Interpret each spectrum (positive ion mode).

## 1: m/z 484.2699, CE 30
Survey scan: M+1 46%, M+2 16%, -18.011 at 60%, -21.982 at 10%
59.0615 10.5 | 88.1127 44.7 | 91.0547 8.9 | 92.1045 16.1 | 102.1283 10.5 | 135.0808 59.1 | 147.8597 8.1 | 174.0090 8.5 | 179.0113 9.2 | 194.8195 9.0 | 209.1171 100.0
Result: Ion formula C28H38NO6+; adduct and structure open. A better scan would help confirm this. Elutes at 205 s.

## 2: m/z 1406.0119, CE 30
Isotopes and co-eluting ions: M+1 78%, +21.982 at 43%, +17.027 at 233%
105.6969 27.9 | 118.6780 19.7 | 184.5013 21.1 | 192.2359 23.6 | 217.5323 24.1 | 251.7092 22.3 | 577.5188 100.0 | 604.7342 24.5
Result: Ion formula probably C77H147O17P2+. Some main peaks are unassigned, so the spectrum may be mixed. Elutes at 206 s.

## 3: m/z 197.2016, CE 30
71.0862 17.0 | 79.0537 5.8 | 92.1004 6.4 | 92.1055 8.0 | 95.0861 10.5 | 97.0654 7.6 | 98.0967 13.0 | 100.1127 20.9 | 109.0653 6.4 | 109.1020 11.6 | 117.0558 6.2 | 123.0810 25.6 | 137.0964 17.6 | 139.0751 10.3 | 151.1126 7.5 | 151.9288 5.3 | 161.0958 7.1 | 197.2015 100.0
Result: Low-mass fragments fit 109.1020 C8H13+, 100.1127 C6H14N+, 98.0967 C6H12N+, 95.0861 C7H11+, 71.0862 C5H11+. The spectrum may be mixed. Elutes at 206 s.

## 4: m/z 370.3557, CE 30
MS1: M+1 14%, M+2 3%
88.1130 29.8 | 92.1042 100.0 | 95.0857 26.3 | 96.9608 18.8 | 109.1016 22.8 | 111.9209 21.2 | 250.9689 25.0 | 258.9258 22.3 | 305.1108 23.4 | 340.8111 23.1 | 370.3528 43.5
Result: Ion formula probably C27H45+. The selected precursor is its M+1 isotope peak. Elutes at 206 s.

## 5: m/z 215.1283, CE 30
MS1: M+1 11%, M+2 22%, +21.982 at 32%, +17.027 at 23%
97.0653 100.0 = C6H9O+ | 110.0824 28.9 | 123.0807 91.3 = C8H11O+ (loss of C3H8O3) | 200.8672 26.2
Result: Ion C11H19O4+, likely [M+H]+ of C11H18O4; structure open. A better scan would help confirm this. Confidence 0.78. Elutes at 206 s.

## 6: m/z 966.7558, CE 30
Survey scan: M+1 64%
67.0550 31.3 = C5H7+ | 79.0550 39.0 = C6H7+ | 81.0707 34.9 = C6H9+ | 91.0549 56.7 = C7H7+ | 92.1030 100.0 | 93.0703 25.4 = C7H9+ | 95.0866 23.0 = C7H11+ | 105.0703 32.9 = C8H9+ | 117.0700 21.0 = C9H9+ | 119.0865 27.1 = C9H11+ | 121.1009 28.0 = C9H13+ | 131.0862 20.2 = C10H11+ | 135.1177 21.3 = C10H15+ | 143.0859 24.3 = C11H11+ | 366.8345 20.2 | 581.4675 20.1 = C34H63NO6+• | 582.6581 21.7 | 621.4852 33.7
Result: Ion formula probably C63H100NO6+. Confidence 0.76. Elutes at 207 s.

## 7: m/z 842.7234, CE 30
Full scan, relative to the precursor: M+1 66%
67.0551 48.7 = C5H7+ | 69.0705 38.0 = C5H9+ | 71.0863 71.7 = C5H11+ | 81.0707 100.0 = C6H9+ | 83.0863 74.0 = C6H11+ | 85.1018 55.5 = C6H13+ | 92.1029 50.9 | 93.0705 56.8 = C7H9+ | 95.0862 89.5 = C7H11+ | 105.0706 40.0 = C8H9+ | 109.1014 42.1 = C8H13+ | 121.1018 31.7 = C9H13+ | 131.0853 38.9 | 135.1173 40.6 = C10H15+ | 521.4562 72.9 | 597.4863 35.4 | 686.9457 30.9 | 797.6907 33.9 = C51H91NO5+•
Result: Ion formula probably C53H96NO6+. Confidence 0.74. Elutes at 208 s.

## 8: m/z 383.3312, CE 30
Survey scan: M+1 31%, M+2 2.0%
56.0423 3.9 | 81.0705 15.3 = C6H9+ | 92.1000 7.9 | 92.1062 14.1 | 95.0864 6.3 = C7H11+ | 107.0497 5.3 = C7H7O+ | 107.0861 4.3 = C8H11+ | 109.1014 6.2 = C8H13+ | 169.0858 4.2 | 282.8162 5.0 | 383.3307 100.0 = C27H43O+ (precursor)
Result: Ion formula probably C27H43O+. A better scan would help confirm this. Confidence 0.80. Elutes at 209 s.
Ranked candidates for C27H42O [M+H]+: 3,5-cholestadien-7-one, CC(C)CCCC(C)C1CCC2C3C(=O)C=C4C=CCCC4(C)C3CCC12C: 0.28; CC(C)CCCC(C)C1CCC2C3C(C=O)=C4C=CCCC4(C)C3CCC12C: 0.08; CC(C)CCCC(C)C1CCC2C3CC=C4C(=O)C=CCC4(C)C3CCC12C: 0.03; none of these: 0.61

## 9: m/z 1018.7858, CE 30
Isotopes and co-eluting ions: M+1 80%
79.0552 29.2 = C6H7+ | 81.0708 45.4 = C6H9+ | 91.0550 100.0 = C7H7+ | 92.1007 48.7 | 92.1062 52.8 | 93.0709 52.7 = C7H9+ | 95.0862 40.9 = C7H11+ | 105.0703 52.3 = C8H9+ | 107.0862 39.5 = C8H11+ | 117.0697 39.5 = C9H9+ | 119.0860 49.6 = C9H11+ | 131.0862 37.3 = C10H11+ | 133.1013 33.0 = C10H13+ | 145.1021 28.0 = C11H13+ | 159.1161 33.6 | 203.1796 35.2 = C15H23+ | 219.8941 27.2 | 765.5610 31.0
Result: Ion formula probably C67H104NO6+. Elutes at 209 s.

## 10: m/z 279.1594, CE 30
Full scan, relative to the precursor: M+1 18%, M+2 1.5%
57.0708 18.7 = C4H9+ | 92.1041 12.8 | 98.9760 5.3 | 116.9861 4.3 | 149.0235 100.0 = C8H5O3+
Result: Tentatively MEHP, CCCCC(CC)COC(=O)c1ccccc1C(=O)O (C16H22O4, [M+H]+). Likely class: Benzene and substituted derivatives. Confidence 0.53. Elutes at 209 s.
Ranked candidates for C16H22O4 [M+H]+: MEHP, CCCCC(CC)COC(=O)c1ccccc1C(=O)O: 0.53; Dibutyl phthalate, CCCCOC(=O)c1ccccc1C(=O)OCCCC: 0.08; Octyl hydrogen phthalate, CCCCCCCCOC(=O)c1ccccc1C(=O)O: 0.06; Diisobutyl phthalate, CC(C)COC(=O)c1ccccc1C(=O)OCC(C)C: 0.04; none of these: 0.29

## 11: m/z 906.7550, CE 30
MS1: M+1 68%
67.0550 26.7 = C5H7+ | 69.0705 31.8 = C5H9+ | 79.0550 50.1 = C6H7+ | 81.0706 62.9 = C6H9+ | 83.0862 38.3 = C6H11+ | 92.1023 100.0 | 93.0708 32.8 = C7H9+ | 95.0861 61.4 = C7H11+ | 97.1017 36.9 = C7H13+ | 107.0862 24.3 = C8H11+ | 119.0856 24.7 = C9H11+ | 121.1011 33.4 = C9H13+ | 123.1178 27.1 = C9H15+ | 133.1017 23.5 = C10H13+ | 254.9683 23.2 | 285.8109 22.7 | 561.4881 61.2 | 832.9004 23.9
Result: Ion formula C56H101NNaO6+; adduct and structure open. Another ion of the same compound would help confirm this. Confidence 0.92. Elutes at 210 s.

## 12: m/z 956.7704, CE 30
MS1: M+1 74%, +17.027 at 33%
67.0549 59.6 = C5H7+ | 79.0553 57.8 = C6H7+ | 81.0705 100.0 = C6H9+ | 92.1040 99.4 | 93.0703 61.6 = C7H9+ | 95.0861 61.7 = C7H11+ | 737.7229 59.4 = C51H93O2+ | 747.5229 59.1
Result: Ion formula probably C62H102NO6+. Elutes at 210 s.

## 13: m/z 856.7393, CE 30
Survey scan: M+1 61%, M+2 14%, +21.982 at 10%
67.0553 51.3 = C5H7+ | 69.0709 56.7 = C5H9+ | 81.0111 39.6 | 81.0706 80.8 = C6H9+ | 93.0704 55.8 = C7H9+ | 95.0862 94.7 = C7H11+ | 100.8685 40.3 | 121.1014 44.3 = C9H13+ | 145.1008 41.0 | 207.8173 43.2 | 218.9636 49.0 | 535.4729 100.0 = C34H63O4+ | 570.7368 47.2
Result: Ion C54H98NO6+, likely [M+NH4]+ of C54H94O6; structure open. Confidence 0.90. Elutes at 210 s.

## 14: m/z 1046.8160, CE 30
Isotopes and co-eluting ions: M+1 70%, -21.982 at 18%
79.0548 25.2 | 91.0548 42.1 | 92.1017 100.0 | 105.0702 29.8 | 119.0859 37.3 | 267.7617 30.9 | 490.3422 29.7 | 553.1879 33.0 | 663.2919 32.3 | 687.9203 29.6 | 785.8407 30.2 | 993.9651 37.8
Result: Ion formula probably C67H109NNaO6+. Another ion of the same compound would help confirm this. Some main peaks are unassigned, so the spectrum may be mixed. Elutes at 211 s.

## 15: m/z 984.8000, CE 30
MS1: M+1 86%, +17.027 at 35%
79.0551 75.8 = C6H7+ | 81.0707 71.6 = C6H9+ | 91.0548 47.4 = C7H7+ | 92.1005 81.2 | 92.1054 94.4 | 93.0707 67.1 = C7H9+ | 95.0861 100.0 = C7H11+ | 121.1016 48.1 = C9H13+ | 131.0861 59.8 = C10H11+ | 149.8528 41.4 | 178.1124 48.0 | 363.3322 50.4 | 601.0380 51.2 | 639.5431 51.5 = C45H69NO+• | 774.4734 54.6
Result: Ion formula probably C64H106NO6+. Confidence 0.74. Elutes at 213 s.

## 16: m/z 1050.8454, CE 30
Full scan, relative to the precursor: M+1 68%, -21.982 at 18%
81.0706 50.3 = C6H9+ | 91.0549 100.0 = C7H7+ | 92.1013 60.2 | 92.1067 44.0 | 93.0706 56.9 = C7H9+ | 105.0706 51.4 = C8H9+ | 117.0704 60.6 = C9H9+ | 119.0861 44.8 = C9H11+ | 121.1019 72.2 = C9H13+ | 131.0853 75.2 | 559.6689 50.3
Result: Ion formula probably C67H113NNaO6+. Another ion of the same compound would help confirm this. Confidence 0.72. Elutes at 214 s.

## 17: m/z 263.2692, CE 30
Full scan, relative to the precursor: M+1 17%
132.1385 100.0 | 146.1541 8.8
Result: Possibly a dimer of the ion at 132.1385. Low-mass fragments fit 146.1541 C8H20NO+, 132.1385 C7H18NO+. Elutes at 214 s.

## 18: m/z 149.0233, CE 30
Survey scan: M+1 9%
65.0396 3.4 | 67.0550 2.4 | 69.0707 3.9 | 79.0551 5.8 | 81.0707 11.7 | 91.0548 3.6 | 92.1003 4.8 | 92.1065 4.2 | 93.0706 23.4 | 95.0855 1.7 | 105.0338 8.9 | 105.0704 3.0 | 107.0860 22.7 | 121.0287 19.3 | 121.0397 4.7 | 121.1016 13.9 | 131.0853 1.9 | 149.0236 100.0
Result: Ion formula C8H5O3+; adduct and structure open. May be an in-source fragment. Elutes at 215 s.

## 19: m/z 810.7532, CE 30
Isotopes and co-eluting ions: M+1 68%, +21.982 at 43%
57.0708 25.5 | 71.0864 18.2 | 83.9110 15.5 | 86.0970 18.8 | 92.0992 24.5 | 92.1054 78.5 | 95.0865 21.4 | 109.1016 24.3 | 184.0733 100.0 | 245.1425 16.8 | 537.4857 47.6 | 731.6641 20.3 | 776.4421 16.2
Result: Low-mass fragments fit 109.1016 C8H13+, 95.0865 C7H11+, 86.0970 C5H12N+, 71.0864 C5H11+, 57.0708 C4H9+. Elutes at 216 s.

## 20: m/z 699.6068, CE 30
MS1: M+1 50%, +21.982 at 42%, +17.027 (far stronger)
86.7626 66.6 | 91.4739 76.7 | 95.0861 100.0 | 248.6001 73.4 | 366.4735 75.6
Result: Ion formula probably C47H80NaO2+. Another ion of the same compound would help confirm this. Some main peaks are unassigned, so the spectrum may be mixed. Elutes at 216 s.

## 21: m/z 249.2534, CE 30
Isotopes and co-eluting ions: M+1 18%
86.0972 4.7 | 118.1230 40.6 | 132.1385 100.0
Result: Low-mass fragments fit 132.1385 C7H18NO+, 118.1230 C6H16NO+. Elutes at 217 s.

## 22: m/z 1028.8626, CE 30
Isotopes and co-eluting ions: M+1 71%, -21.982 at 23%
79.0550 54.3 = C6H7+ | 81.0706 76.9 = C6H9+ | 83.0863 41.8 = C6H11+ | 91.0548 77.7 = C7H7+ | 92.1048 98.5 | 93.0704 71.7 = C7H9+ | 95.0862 100.0 = C7H11+ | 105.0704 34.2 = C8H9+ | 107.0860 29.4 = C8H11+ | 109.1018 56.4 = C8H13+ | 119.0860 49.9 = C9H11+ | 121.1017 47.5 = C9H13+ | 131.0861 58.2 = C10H11+ | 133.1012 28.4 = C10H13+ | 135.1171 36.7 = C10H15+ | 173.1323 27.6 | 681.5800 35.7 | 729.5776 25.6
Result: Ion formula probably C67H114NO6+. Elutes at 217 s.

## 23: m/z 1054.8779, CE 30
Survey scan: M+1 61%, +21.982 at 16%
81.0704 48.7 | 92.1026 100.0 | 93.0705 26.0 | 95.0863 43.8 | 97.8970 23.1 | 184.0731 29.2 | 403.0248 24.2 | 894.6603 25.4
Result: Ion formula probably C67H117NNaO6+. Another ion of the same compound would help confirm this. Elutes at 217 s.

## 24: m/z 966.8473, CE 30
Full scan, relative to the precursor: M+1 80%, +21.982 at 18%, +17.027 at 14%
67.0551 41.4 = C5H7+ | 79.0550 31.5 = C6H7+ | 81.0705 88.0 = C6H9+ | 83.0862 34.4 = C6H11+ | 91.0548 28.9 = C7H7+ | 92.1035 100.0 | 93.0706 60.7 = C7H9+ | 95.0863 97.2 = C7H11+ | 97.1015 37.0 = C7H13+ | 105.0704 34.4 = C8H9+ | 107.0859 29.1 = C8H11+ | 109.1017 38.8 = C8H13+ | 121.1016 57.0 = C9H13+ | 131.0861 28.8 = C10H11+ | 135.1171 42.5 = C10H15+ | 203.1786 31.3 | 617.5480 37.9 | 667.5597 34.0 = C43H73NO4+•
Result: Ion formula probably C62H112NO6+. Confidence 0.74. Elutes at 218 s.

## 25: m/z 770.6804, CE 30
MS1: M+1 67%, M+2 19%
69.0709 15.9 = C5H9+ | 71.0865 12.3 = C5H11+ | 81.0707 13.6 = C6H9+ | 83.0862 14.4 = C6H11+ | 92.1049 23.7 | 95.0862 22.8 = C7H11+ | 107.0862 13.5 = C8H11+ | 109.1015 22.8 = C8H13+ | 121.1022 14.0 = C9H13+ | 135.1172 33.1 = C10H15+ | 147.1171 37.3 = C11H15+ | 149.1330 15.4 = C11H17+ | 161.1328 46.2 = C12H17+ | 175.1483 27.2 = C13H19+ | 184.0739 13.4 | 189.1637 12.9 | 247.2410 11.7 | 369.3517 100.0
Result: Ion formula C53H88NO2+; adduct and structure open. Confidence 0.98. Elutes at 219 s.

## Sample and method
Organism or sample type: Homo sapiens
Acquired on: Thermo Q Exactive Orbitrap
Extract: methanol
Material: melanoma cells
Strain: A375
Method: positive ion mode, C18 reversed phase
Sample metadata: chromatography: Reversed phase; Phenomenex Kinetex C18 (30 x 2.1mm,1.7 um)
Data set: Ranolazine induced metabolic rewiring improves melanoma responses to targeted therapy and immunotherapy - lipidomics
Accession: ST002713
